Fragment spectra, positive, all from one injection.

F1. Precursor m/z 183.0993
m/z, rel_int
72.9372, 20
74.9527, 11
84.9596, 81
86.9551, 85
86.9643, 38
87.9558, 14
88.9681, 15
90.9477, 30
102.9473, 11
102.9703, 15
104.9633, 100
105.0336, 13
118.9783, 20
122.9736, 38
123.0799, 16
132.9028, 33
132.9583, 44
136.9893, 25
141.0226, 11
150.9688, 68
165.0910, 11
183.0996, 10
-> Reads as inorganic or metal-containing ion. (p = 0.80). Retention 8.5 min.

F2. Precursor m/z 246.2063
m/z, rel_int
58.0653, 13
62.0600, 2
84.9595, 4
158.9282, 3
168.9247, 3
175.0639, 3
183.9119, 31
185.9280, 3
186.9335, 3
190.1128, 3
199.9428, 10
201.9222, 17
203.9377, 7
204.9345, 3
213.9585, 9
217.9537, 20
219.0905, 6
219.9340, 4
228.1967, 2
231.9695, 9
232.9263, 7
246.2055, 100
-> Best ion formula, uncertain: C13H28NO3+. Retention 8.7 min.

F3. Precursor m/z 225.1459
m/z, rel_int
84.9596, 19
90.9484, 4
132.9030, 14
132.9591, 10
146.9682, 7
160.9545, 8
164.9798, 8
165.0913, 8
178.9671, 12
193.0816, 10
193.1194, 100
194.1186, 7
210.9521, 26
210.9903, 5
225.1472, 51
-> Best ion formula, uncertain: C11H22NaO3+. (p = 0.64). Retention 9.9 min.
Peaks:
- 193.1194 = C10H18NaO2+ loss of CH4O
- 225.1472 = precursor

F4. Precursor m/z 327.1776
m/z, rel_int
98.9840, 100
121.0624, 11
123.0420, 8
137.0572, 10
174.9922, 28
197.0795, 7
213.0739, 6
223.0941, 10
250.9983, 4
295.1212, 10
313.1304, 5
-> Formula candidates: C15H28NaO6+ (47% of fragment height). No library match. Retention 10.3 min.

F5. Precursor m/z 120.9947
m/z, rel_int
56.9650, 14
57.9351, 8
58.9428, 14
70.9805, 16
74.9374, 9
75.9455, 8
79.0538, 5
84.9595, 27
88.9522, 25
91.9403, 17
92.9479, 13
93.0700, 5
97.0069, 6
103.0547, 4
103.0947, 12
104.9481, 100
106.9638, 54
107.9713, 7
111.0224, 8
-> Reads as inorganic or metal-containing ion. (p = 0.80). Retention 10.5 min.

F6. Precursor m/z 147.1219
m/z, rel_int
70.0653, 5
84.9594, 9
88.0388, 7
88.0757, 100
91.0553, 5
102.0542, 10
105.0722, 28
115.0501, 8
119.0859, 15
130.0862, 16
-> No formula scored well. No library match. Retention 12.2 min.

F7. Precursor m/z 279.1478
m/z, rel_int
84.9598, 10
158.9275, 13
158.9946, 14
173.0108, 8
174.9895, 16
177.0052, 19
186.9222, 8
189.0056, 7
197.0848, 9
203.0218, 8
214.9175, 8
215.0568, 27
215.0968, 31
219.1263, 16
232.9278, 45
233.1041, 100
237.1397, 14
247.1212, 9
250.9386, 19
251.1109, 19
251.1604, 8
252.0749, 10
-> Neutral losses: C2H4O2 to 219.1263. No formula scored well. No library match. Retention 13.2 min.

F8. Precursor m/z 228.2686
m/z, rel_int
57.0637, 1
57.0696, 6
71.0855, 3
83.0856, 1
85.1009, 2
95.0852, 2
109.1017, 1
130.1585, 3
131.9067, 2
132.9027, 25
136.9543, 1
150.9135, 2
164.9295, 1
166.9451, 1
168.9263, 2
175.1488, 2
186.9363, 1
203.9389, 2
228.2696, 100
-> Best ion formula, uncertain: C15H34N+. Retention 13.6 min.

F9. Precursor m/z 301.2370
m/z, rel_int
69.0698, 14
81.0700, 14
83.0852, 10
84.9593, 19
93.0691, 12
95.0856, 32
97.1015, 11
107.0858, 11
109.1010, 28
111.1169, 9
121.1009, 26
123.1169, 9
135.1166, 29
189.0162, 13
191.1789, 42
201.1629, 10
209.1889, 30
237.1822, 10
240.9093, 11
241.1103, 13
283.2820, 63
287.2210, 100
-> Likely formula C17H32O4 ([M+H]+, ion C17H33O4+). (p = 0.85). Retention 14.0 min.
Peaks:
- 69.0698 = C5H9+
- 81.0700 = C6H9+
- 83.0852 = C6H11+
- 93.0691 = C7H9+
- 95.0856 = C7H11+
- 97.1015 = C7H13+
- 107.0858 = C8H11+
- 109.1010 = C8H13+
- 111.1169 = C8H15+
- 121.1009 = C9H13+
- 123.1169 = C9H15+
- 135.1166 = C10H15+
- 191.1789 = C14H23+
- 201.1629 = C15H21+
- 209.1889 = C14H25O+ loss of C3H8O3
- 287.2210 = C16H31O4+ loss of CH2

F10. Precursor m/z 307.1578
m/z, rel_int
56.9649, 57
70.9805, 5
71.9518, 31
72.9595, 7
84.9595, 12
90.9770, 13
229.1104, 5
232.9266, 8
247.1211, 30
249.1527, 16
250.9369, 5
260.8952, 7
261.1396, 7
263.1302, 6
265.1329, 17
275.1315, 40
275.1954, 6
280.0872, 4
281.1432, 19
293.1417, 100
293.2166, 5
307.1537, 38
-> Probably not a sample metabolite as such: calcium adduct ion, CaC17H26NNa+. (p = 0.51). Retention 15.1 min.

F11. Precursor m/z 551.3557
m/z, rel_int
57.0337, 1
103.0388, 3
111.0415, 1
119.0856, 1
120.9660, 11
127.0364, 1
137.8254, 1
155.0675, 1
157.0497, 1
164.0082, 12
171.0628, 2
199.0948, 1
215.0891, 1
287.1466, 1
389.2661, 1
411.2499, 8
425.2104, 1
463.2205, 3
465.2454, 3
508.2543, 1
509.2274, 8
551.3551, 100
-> No formula scored well. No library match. Retention 15.5 min.

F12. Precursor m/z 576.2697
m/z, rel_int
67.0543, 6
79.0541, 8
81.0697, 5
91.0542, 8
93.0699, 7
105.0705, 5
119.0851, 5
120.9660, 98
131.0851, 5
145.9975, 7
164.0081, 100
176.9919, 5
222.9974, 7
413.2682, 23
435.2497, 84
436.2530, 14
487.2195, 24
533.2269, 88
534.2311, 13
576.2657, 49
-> Neutral losses: C2H8NO4P to 435.2497. No formula scored well. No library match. Retention 15.5 min.

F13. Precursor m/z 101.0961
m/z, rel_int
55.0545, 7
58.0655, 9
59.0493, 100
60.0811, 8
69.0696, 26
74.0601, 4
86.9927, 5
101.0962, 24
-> Tentatively Methyl isobutyl ketone, CC(=O)CC(C)C (C6H12O, [M+H]+). Likely class: Organooxygen compounds. (p = 0.70). Retention 15.8 min.
Chance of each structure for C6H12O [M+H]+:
- Methyl isobutyl ketone, CC(=O)CC(C)C 70%
- not listed 30%
Peaks:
- 55.0545 = C4H7+ loss of C2H6O
- 59.0493 = C3H7O+ loss of C3H6
- 69.0696 = C5H9+ loss of CH4O
- 101.0962 = precursor

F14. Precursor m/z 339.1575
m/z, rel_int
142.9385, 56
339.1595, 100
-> Formula candidates: C15H32O2PS2+ (65% of fragment height). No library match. Retention 15.8 min.

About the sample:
Organism: Mus musculus
Mass spectrometer: Q Exactive HF
Material: pancreatic islets
Dataset: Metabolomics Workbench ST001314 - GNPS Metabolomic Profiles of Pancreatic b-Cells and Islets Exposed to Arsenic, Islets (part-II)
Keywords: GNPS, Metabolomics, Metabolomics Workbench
